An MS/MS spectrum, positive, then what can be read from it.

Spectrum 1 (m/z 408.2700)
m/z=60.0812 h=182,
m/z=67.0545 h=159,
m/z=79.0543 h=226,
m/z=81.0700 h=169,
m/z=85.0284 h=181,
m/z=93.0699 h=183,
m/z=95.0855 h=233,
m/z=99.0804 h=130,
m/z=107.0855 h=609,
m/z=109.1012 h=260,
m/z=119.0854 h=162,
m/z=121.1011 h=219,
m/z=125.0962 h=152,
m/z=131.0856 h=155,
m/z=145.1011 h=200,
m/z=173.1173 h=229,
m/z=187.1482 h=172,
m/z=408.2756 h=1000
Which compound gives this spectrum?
Low-mass fragments fit 173.1173 C9H17O3+, 145.1011 C11H13+, 131.0856 C10H11+, 125.0962 C8H13O+, 121.1011 C9H13+, 119.0854 C9H11+, 109.1012 C8H13+, 107.0855 C8H11+, 99.0804 C6H11O+, 95.0855 C7H11+, 93.0699 C7H9+, 85.0284 C4H5O2+, 81.0700 C6H9+, 79.0543 C6H7+, 67.0545 C5H7+, 60.0812 C3H10N+. Commonly read as 85.0284 (the acylcarnitine marker), though other structures fit. Formula candidates: C18H38N3O7+ (100% of fragment height). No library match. tR 3.4 min.

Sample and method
Source given for the study: environmental samples
Acquired on: Q Exactive
Preparation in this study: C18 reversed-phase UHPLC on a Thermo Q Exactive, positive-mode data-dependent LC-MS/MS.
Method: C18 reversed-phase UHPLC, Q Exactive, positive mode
Title: EMP 500 Metabolomics
Accession: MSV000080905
